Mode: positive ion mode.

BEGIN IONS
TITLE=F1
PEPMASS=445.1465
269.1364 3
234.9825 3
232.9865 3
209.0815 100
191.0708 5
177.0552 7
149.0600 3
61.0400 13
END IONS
Candidate ion formulas, none certain: C19H29N2O6S2+ (73% of fragment height). Energy setting: 20.

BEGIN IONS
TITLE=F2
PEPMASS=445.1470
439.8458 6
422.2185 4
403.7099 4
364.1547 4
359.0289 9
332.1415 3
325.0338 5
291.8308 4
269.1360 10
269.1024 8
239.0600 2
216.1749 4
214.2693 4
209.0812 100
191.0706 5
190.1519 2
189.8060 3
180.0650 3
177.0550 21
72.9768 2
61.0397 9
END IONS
Not annotated. Energy setting: 20.

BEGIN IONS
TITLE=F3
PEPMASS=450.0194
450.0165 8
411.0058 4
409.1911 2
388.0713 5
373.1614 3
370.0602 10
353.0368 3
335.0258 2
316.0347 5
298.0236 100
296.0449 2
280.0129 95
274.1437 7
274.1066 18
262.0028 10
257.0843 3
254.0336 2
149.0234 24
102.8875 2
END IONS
Unknown. Energy setting: 20.

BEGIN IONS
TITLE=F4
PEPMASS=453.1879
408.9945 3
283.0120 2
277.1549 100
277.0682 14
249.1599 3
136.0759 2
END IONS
Candidate ion formulas, none certain: C22H33N2O4S2+ (59% of fragment height). Precursor loses C6H8O6 to 277.1549. Energy setting: 20.

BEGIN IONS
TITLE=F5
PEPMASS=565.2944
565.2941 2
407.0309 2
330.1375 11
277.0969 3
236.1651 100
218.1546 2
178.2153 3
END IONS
Candidate ion formulas, none certain: C29H45N2O7S+ (59% of fragment height). Energy setting: 20.

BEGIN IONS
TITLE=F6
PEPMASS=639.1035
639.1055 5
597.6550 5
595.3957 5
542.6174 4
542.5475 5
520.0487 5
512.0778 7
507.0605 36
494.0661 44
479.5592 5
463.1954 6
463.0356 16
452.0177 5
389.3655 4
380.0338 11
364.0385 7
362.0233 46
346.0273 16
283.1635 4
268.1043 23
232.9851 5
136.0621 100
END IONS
Precursor loses C5H8O4 to 507.0605. By mass alone: 136.0621 C5H6N5+. Often a marker: 136.0621 (protonated adenine); isomers are possible. Energy setting: 20.

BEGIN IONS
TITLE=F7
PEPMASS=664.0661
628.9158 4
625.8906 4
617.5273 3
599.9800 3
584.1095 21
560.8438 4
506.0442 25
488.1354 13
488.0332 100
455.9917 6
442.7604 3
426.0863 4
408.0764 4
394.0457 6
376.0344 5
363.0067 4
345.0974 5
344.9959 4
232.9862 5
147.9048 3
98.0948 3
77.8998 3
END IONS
Precursor loses SO3 to 584.1095, C6H8O6 to 488.0332. Energy setting: 20.

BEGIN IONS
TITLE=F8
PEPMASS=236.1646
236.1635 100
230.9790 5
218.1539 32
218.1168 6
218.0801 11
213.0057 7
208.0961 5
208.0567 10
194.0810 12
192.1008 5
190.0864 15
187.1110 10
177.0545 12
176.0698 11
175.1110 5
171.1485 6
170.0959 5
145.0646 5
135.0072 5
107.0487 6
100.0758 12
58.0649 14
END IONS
Likely N,O-Didesmethyltramadol, CNCC1CCCCC1(O)c1cccc(O)c1 (C14H21NO2, [M+H]+). Energy setting: 25.

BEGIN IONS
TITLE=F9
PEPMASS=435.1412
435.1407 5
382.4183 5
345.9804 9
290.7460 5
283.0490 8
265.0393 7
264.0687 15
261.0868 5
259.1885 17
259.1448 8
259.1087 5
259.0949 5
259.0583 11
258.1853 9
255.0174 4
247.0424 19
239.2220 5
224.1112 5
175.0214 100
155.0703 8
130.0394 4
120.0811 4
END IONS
Candidate ion formulas, none certain: C21H27N2O4S2+ (70% of fragment height). By mass alone: 155.0703 C8H11O3+. Energy setting: 25.

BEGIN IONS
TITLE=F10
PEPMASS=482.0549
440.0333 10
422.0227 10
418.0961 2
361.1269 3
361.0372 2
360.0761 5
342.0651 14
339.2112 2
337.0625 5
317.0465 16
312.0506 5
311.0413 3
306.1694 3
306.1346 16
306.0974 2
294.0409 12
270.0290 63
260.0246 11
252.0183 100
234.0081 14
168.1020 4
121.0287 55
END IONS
Candidate ion formulas, none certain: C15H22N3O9P2S+ (89% of fragment height). Under C15H22N3O9P2S+: peaks explained: 440.0333 C14H20NO9P2S+, 422.0227 C14H18NO8P2S+, 337.0625 C11H18N2O6PS+, 260.0246 C9H12NO4P2+, 234.0081 C7H10NO4P2+, 121.0287 C7H5O2+. Energy setting: 25.

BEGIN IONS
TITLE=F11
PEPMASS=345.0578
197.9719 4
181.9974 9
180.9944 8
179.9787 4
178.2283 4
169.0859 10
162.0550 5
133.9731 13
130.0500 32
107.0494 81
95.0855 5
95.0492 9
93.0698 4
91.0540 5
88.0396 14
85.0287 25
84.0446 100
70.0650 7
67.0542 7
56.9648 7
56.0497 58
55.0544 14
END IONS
Candidate ion formulas, none certain: C13H17N2O5S2+ (90% of fragment height). If right, neutral C13H16N2O5S2, [M+H]+. Under C13H17N2O5S2+: assigned ions: 169.0859 C9H13O3+, 162.0550 C9H8NO2+, 133.9731 C3H4NOS2+, 130.0500 C5H8NO3+, 107.0494 C7H7O+, 95.0855 C7H11+, 95.0492 C6H7O+, 93.0698 C7H9+, 91.0540 C7H7+, 88.0396 C3H6NO2+, 85.0287 C4H5O2+, 84.0446 C4H6NO+, 70.0650 C4H8N+, 67.0542 C5H7+, 56.0497 C3H6N+, 55.0544 C4H7+. Energy setting: 60.

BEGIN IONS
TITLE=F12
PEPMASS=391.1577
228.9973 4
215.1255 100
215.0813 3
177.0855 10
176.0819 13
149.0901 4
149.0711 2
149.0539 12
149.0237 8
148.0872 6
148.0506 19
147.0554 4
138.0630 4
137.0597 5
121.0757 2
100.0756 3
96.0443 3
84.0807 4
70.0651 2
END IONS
Candidate ion formulas, none certain: C13H23N6O8+ (83% of fragment height). Precursor loses C6H8O6 to 215.1255. By mass alone: 148.0872 C8H10N3+. Energy setting: 50.

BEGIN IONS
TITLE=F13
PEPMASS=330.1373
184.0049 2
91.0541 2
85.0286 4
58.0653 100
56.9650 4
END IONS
Candidate ion formulas, none certain: C18H21ClN3O+ (72% of fragment height); C15H24NO5S+ (80% of fragment height). If right, neutral C18H20ClN3O, [M+H]+. By mass alone: 58.0653 C3H8N+. Energy setting: 80.

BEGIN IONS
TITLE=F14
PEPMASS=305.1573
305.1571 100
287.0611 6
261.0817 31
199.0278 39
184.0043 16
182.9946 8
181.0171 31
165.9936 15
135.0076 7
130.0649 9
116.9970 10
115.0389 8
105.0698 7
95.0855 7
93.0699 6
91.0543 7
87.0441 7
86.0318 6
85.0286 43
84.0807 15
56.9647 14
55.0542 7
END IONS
By mass alone: 105.0698 C8H9+, 95.0855 C7H11+, 93.0699 C7H9+, 91.0543 C7H7+, 87.0441 C4H7O2+, 85.0286 C4H5O2+, 84.0807 C5H10N+, 55.0542 C4H7+. Often a marker: 91.0543 (benzyl or tropylium), 84.0807 (lysine or pipecolate immonium); isomers are possible. Energy setting: 50.

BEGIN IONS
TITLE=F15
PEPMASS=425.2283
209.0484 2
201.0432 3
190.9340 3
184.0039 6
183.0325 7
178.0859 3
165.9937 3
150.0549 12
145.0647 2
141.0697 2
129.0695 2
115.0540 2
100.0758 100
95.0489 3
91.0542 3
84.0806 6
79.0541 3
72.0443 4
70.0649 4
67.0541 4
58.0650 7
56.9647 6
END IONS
By mass alone: 150.0549 C8H8NO2+, 100.0758 C5H10NO+, 84.0806 C5H10N+, 58.0650 C3H8N+. Energy setting: 80.

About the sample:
Species named by the depositors: Homo sapiens
Data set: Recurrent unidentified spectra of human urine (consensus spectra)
